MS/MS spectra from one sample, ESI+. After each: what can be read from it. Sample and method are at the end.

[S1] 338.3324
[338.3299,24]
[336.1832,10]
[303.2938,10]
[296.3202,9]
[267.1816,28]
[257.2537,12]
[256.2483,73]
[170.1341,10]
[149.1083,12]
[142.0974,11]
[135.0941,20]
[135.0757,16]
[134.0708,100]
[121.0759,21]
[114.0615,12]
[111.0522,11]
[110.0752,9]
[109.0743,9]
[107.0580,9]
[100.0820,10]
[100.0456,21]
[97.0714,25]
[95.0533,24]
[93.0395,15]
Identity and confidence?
Neutral losses: H2O + NH3 to 303.2938. Low-mass fragments fit 134.0708 C7H8N3+, 121.0759 C7H9N2+. Eluted at 5.8 min.

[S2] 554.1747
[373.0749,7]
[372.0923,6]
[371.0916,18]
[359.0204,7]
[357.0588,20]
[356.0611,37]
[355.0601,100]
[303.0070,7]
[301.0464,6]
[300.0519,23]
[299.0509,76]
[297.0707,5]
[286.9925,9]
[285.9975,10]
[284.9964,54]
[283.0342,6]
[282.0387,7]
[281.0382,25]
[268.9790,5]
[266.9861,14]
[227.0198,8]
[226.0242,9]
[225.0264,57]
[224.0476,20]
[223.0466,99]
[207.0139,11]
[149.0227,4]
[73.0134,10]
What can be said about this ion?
Best ion formula, uncertain: C26H29ClN7O3S+. This ion alone may not settle the call. (p = 0.61). Eluted at 4.9 min.
Annotated peaks: 286.9925 C15H8ClO2S+ | 299.0509 C14H16ClO3S+

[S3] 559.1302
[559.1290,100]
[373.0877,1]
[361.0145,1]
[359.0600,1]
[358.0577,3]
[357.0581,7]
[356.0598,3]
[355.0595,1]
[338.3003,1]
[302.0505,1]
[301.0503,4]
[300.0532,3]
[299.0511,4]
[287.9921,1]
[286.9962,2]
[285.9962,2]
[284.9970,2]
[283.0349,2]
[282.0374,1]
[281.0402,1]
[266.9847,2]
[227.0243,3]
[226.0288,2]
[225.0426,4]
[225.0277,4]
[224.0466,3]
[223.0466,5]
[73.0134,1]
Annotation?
Best ion formula, uncertain: C26H25ClN6NaO3S+. A better scan would help confirm this. (p = 0.74). Eluted at 4.9 min.
Ranked candidates for C26H25ClN6O3S [M+Na]+: 8% N#CCCN(C1CCCC1)S(=O)(=O)c1ccc(Nc2ncc3c(n2)-c2ccc(Cl)cc2NC(=O)C3)cc1 | 3% [C-]#[N+]CCN(C1CCCC1)S(=O)(=O)c1ccc(Nc2ncc3c(n2)-c2ccc(Cl)cc2NC(=O)C3)cc1 | 89% something else
Annotated peaks: 223.0466 C6H9ClN6Na+ | 559.1290 C26H25ClN6NaO3S+ precursor

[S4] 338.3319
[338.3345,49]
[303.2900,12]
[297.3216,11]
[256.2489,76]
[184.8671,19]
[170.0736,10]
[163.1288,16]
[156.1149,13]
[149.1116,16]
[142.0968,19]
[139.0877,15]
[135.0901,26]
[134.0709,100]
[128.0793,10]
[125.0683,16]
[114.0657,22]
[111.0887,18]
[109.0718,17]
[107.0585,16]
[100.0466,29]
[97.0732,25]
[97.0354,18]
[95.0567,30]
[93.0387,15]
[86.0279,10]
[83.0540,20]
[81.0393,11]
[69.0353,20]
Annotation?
Low-mass fragments fit 134.0709 C7H8N3+, 114.0657 C4H8N3O+. Eluted at 5.8 min.

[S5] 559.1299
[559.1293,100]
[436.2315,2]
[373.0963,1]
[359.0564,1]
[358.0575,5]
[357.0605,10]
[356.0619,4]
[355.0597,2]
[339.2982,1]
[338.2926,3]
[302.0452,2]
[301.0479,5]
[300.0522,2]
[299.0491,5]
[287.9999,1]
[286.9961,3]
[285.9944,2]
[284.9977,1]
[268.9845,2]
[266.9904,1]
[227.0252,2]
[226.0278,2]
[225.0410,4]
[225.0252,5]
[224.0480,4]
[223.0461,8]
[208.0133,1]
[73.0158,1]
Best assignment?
Best ion formula, uncertain: C26H25ClN6NaO3S+. A better scan would help confirm this. (p = 0.74). Eluted at 4.9 min.
Ranked candidates for C26H25ClN6O3S [M+Na]+: 8% N#CCCN(C1CCCC1)S(=O)(=O)c1ccc(Nc2ncc3c(n2)-c2ccc(Cl)cc2NC(=O)C3)cc1 | 3% [C-]#[N+]CCN(C1CCCC1)S(=O)(=O)c1ccc(Nc2ncc3c(n2)-c2ccc(Cl)cc2NC(=O)C3)cc1 | 89% something else
Annotated peaks: 223.0461 C6H9ClN6Na+ | 356.0619 C18H15ClN3OS+ | 559.1293 C26H25ClN6NaO3S+ precursor

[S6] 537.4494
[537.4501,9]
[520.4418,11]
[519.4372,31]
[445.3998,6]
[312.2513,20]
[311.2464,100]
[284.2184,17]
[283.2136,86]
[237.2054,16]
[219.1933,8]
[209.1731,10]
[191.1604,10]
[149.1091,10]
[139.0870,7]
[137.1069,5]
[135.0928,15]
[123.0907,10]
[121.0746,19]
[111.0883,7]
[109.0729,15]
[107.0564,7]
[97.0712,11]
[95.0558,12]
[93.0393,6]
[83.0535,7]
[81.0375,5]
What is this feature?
Neutral losses: H2O to 519.4372. Low-mass fragments fit 139.0870 C7H11N2O+, 137.1069 C8H13N2+. Eluted at 6.3 min.

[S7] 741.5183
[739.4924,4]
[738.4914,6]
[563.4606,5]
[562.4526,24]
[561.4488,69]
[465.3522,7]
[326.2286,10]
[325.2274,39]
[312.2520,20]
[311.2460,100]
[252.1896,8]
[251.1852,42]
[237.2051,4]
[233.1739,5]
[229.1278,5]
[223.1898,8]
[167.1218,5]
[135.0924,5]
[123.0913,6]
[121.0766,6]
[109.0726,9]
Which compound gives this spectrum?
Low-mass fragments fit 123.0913 C7H11N2+, 121.0766 C7H9N2+. Eluted at 5.4 min.

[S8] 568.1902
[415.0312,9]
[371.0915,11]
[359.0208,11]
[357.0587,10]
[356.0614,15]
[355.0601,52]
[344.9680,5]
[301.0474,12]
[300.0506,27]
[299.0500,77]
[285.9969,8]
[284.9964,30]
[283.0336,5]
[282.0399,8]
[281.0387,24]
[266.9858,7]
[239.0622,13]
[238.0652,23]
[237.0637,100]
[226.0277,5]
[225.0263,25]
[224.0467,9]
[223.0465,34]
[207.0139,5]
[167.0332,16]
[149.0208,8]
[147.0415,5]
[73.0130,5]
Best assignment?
Unknown. Eluted at 5.9 min.

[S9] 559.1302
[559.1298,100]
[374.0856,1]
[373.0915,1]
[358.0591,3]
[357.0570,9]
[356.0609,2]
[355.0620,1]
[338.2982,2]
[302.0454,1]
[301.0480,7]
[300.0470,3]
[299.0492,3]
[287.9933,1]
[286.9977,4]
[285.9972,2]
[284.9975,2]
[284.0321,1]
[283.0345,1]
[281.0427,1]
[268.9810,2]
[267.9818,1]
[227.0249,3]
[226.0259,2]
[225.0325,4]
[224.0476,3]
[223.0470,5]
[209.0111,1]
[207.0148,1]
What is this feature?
Best ion formula, uncertain: C26H25ClN6NaO3S+. A better scan would help confirm this. (p = 0.74). Eluted at 5.0 min.
Ranked candidates for C26H25ClN6O3S [M+Na]+: 8% N#CCCN(C1CCCC1)S(=O)(=O)c1ccc(Nc2ncc3c(n2)-c2ccc(Cl)cc2NC(=O)C3)cc1 | 3% [C-]#[N+]CCN(C1CCCC1)S(=O)(=O)c1ccc(Nc2ncc3c(n2)-c2ccc(Cl)cc2NC(=O)C3)cc1 | 89% something else
Annotated peaks: 300.0470 C19H10NOS+ | 373.0915 C15H17ClN5NaO3+• | 374.0856 C22H16NO3S+ | 559.1298 C26H25ClN6NaO3S+ precursor

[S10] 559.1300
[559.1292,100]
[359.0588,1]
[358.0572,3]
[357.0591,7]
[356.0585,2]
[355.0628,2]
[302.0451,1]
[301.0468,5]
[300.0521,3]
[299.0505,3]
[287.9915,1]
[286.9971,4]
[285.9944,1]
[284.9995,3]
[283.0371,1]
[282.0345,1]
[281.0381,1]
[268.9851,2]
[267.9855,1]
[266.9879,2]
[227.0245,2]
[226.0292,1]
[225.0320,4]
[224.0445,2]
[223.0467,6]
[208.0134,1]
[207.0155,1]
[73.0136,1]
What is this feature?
Best ion formula, uncertain: C26H25ClN6NaO3S+. A better scan would help confirm this. (p = 0.74). Eluted at 4.9 min.
Ranked candidates for C26H25ClN6O3S [M+Na]+: 8% N#CCCN(C1CCCC1)S(=O)(=O)c1ccc(Nc2ncc3c(n2)-c2ccc(Cl)cc2NC(=O)C3)cc1 | 3% [C-]#[N+]CCN(C1CCCC1)S(=O)(=O)c1ccc(Nc2ncc3c(n2)-c2ccc(Cl)cc2NC(=O)C3)cc1 | 89% something else
Annotated peaks: 223.0467 C6H9ClN6Na+ | 357.0591 C22H13O3S+ | 559.1292 C26H25ClN6NaO3S+ precursor

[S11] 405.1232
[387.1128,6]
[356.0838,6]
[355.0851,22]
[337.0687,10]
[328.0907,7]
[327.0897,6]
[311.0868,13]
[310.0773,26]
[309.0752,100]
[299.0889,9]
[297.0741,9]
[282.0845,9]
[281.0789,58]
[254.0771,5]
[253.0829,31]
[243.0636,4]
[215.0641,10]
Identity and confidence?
Candidate ion formulas, none certain: C18H21N4O5S+, score 0.63. Top candidate: [M+H]+ of C18H20N4O5S. Assuming C18H21N4O5S+: peaks explained: 387.1128 C18H19N4O4S+, 355.0851 C17H15N4O3S+, 254.0771 C10H12N3O5+, 253.0829 C11H13N2O5+, 215.0641 C12H11N2S+. Eluted at 5.7 min.

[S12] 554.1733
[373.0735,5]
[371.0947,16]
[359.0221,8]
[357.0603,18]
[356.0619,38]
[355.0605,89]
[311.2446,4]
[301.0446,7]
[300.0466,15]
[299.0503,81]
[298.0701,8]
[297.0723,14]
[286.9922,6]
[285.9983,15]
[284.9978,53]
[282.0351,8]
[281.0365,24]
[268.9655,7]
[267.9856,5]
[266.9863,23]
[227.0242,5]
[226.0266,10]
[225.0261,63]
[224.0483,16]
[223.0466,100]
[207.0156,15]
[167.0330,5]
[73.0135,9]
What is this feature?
No confident match or formula. Eluted at 5.0 min.

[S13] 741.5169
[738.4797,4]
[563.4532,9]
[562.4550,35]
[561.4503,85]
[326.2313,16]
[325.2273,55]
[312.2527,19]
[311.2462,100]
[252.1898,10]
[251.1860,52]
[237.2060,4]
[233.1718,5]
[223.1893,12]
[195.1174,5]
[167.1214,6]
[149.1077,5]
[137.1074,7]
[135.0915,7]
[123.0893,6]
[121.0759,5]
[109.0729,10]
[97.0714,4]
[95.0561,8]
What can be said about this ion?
Neutral losses: C6H12O6 to 561.4503. Low-mass fragments fit 137.1074 C8H13N2+, 135.0915 C8H11N2+, 121.0759 C7H9N2+. Eluted at 5.5 min.

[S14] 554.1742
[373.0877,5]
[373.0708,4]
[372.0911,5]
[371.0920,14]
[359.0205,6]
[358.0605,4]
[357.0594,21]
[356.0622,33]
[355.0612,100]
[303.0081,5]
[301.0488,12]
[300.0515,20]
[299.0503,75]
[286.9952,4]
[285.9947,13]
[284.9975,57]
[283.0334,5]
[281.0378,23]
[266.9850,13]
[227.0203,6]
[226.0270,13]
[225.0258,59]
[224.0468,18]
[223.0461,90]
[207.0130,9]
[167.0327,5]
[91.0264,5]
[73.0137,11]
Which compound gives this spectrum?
Best ion formula, uncertain: C26H29ClN7O3S+. This ion alone may not settle the call. (p = 0.71). Eluted at 5.0 min.
Annotated peaks: 225.0258 C10H10ClN2S+ | 299.0503 C14H16ClO3S+ | 301.0488 C14H10ClN4O2+

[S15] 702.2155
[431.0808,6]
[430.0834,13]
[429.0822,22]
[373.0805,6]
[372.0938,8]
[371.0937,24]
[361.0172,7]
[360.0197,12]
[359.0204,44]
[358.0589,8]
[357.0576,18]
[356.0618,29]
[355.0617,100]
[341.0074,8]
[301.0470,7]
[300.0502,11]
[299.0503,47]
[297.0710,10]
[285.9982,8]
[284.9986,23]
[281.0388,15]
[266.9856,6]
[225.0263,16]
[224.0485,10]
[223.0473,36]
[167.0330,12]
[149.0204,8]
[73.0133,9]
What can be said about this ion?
Candidate ion formulas, none certain: C32H36N3O15+, score 0.25. Eluted at 6.2 min.

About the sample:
Species: Lyngbya sp.
Mass spectrometer: impact HD
Sample: material: cyanobacterial biomass; setting: Panama; extract: dichloromethane-methanol (2:1)
Dataset: Moorena bouillonii extracts
Repository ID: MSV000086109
